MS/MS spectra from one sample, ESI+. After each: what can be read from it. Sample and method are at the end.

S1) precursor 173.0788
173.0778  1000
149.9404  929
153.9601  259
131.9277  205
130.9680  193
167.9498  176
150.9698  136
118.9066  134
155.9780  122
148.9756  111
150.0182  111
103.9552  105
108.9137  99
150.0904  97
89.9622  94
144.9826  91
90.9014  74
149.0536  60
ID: Best ion formula, uncertain: C6H14NaO4+. This scan alone may not settle the call. Some main peaks are unassigned, so the spectrum may be mixed. tR 677 s.

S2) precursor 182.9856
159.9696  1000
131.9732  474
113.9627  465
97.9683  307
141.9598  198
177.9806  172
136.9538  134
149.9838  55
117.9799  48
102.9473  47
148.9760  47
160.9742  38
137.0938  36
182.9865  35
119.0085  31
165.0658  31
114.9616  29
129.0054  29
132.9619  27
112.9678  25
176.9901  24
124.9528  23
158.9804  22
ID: Likely inorganic or metal-containing ion. (p = 0.80). tR 677 s.

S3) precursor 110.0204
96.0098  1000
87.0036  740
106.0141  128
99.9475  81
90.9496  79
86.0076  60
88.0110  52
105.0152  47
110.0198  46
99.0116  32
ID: Likely magnesium adduct ion: MgC2H4N3O+. This scan alone may not settle the call. (p = 0.90). tR 678 s.

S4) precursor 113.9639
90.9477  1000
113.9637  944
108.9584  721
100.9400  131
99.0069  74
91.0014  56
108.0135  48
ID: Likely inorganic or metal-containing ion. (p = 0.80). tR 678 s.

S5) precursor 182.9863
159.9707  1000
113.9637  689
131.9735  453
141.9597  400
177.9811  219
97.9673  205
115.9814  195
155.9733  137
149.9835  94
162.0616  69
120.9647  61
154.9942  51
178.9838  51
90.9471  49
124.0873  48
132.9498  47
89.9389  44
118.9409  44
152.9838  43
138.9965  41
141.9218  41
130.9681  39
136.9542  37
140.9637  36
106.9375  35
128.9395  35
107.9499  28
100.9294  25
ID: Likely inorganic or metal-containing ion. (p = 0.80). tR 679 s.

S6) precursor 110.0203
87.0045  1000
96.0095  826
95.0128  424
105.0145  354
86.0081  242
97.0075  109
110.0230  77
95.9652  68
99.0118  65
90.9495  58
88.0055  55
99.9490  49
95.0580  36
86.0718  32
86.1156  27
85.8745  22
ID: Likely magnesium adduct ion: MgC2H4N3O+. This scan alone may not settle the call. (p = 0.90). tR 680 s.

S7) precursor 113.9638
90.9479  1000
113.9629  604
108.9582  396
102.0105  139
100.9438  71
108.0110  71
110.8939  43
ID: Likely inorganic or metal-containing ion. (p = 0.80). tR 680 s.

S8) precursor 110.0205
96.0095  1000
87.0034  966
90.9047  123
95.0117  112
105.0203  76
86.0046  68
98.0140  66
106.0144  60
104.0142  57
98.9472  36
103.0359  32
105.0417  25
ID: Likely magnesium adduct ion: MgC2H4N3O+. This scan alone may not settle the call. (p = 0.90). tR 681 s.

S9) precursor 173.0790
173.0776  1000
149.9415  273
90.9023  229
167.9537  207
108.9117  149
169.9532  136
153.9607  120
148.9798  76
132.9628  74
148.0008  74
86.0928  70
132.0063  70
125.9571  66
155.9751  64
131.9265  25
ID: Best ion formula, uncertain: C6H14NaO4+. This scan alone may not settle the call. tR 682 s.

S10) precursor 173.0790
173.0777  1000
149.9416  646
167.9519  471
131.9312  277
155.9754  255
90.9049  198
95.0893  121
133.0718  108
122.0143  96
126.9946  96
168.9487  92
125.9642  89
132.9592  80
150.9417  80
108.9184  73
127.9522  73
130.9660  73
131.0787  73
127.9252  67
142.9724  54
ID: Best ion formula, uncertain: C6H14NaO4+. This scan alone may not settle the call. Some main peaks are unassigned, so the spectrum may be mixed. tR 683 s.

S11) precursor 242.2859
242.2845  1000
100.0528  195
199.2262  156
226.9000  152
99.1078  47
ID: Best ion formula, uncertain: C16H36N+. This scan alone may not settle the call. tR 691 s.

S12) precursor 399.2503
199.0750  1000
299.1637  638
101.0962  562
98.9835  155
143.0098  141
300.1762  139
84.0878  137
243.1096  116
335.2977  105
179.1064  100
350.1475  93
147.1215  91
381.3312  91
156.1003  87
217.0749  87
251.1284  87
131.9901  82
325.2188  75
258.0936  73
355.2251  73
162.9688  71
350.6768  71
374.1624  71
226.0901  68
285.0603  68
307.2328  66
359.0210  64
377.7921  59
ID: Best ion formula, uncertain: C18H40O7P+. tR 699 s.

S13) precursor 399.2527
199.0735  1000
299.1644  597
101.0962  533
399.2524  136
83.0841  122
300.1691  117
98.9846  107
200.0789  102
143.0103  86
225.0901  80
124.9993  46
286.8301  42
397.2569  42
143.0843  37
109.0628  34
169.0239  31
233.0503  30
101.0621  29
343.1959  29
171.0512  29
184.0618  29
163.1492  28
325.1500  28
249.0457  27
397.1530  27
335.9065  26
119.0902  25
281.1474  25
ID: Likely Tri(butoxyethyl)phosphate, CCCCOCCOP(=O)(OCCOCCCC)OCCOCCCC (C18H39O7P, [M+H]+). Class: Organic phosphoric acids and derivatives. This scan alone may not settle the call. (p = 0.88). tR 700 s.
Structure candidates for C18H39O7P [M+H]+, most likely first: Tri(butoxyethyl)phosphate, CCCCOCCOP(=O)(OCCOCCCC)OCCOCCCC, p=88% | other, p=12%
Peak assignments: 399.2524 = precursor | 199.0735 = C6H16O5P+ | 143.0103 = C2H8O5P+ | 124.9993 = C2H6O4P+ | 101.0962 = C6H13O+ (*CCOCCCC) | 98.9846 = H4O4P+

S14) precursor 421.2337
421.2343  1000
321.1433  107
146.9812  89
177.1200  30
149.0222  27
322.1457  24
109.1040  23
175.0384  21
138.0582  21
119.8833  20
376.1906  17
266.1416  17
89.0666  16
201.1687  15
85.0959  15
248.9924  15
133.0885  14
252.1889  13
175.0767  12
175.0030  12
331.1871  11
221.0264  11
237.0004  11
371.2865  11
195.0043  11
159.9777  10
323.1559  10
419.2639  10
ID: [M+Na]+ of C18H39O7P; best candidate, uncertain: Tri(butoxyethyl)phosphate, CCCCOCCOP(=O)(OCCOCCCC)OCCOCCCC. tR 700 s.

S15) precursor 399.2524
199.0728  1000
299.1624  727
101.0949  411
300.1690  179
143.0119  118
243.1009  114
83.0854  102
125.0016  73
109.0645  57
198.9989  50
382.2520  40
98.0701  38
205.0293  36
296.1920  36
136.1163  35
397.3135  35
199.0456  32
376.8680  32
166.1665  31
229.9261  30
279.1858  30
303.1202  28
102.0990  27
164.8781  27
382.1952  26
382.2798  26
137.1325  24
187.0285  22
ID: Likely Tri(butoxyethyl)phosphate, CCCCOCCOP(=O)(OCCOCCCC)OCCOCCCC or a close isomer (C18H39O7P, [M+H]+). Class: Organic phosphoric acids and derivatives. (p = 0.86). tR 701 s.
Structure candidates for C18H39O7P [M+H]+, most likely first: Tri(butoxyethyl)phosphate, CCCCOCCOP(=O)(OCCOCCCC)OCCOCCCC, p=43% | other, p=57%
Peak assignments: 299.1624 = C12H28O6P+ | 199.0728 = C6H16O5P+ | 109.0645 = C7H9O+ | 83.0854 = C6H11+

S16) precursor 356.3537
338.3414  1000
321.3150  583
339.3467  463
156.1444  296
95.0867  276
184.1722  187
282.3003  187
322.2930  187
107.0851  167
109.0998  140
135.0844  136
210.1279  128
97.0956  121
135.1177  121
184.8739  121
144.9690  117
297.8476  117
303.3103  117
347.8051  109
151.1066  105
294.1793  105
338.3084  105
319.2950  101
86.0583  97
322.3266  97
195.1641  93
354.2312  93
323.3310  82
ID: Best ion formula, uncertain: C22H46NO2+. tR 716 s.

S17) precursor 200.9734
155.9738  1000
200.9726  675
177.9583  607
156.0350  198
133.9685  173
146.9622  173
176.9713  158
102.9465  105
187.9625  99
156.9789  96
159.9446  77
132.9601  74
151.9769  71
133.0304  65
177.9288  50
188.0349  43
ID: Likely inorganic or metal-containing ion. (p = 0.80). tR 733 s.

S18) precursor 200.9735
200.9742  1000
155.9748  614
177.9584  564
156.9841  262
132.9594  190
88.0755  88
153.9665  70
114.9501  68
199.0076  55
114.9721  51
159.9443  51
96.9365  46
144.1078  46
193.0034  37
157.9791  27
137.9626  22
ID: Likely inorganic or metal-containing ion. (p = 0.80). tR 734 s.

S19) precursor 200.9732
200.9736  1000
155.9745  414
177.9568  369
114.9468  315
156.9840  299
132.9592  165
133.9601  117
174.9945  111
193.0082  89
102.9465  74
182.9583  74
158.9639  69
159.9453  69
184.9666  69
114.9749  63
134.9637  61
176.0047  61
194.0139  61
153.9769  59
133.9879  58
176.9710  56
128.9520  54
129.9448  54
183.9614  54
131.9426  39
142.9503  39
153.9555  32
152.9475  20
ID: Likely inorganic or metal-containing ion. (p = 0.80). tR 735 s.

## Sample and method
Mass spectrometer: maXis
Method: RP C18 LC-MS/MS positive, maXis qTOF
Run type: blank
Study: AMG 500 antibiotics 09222016
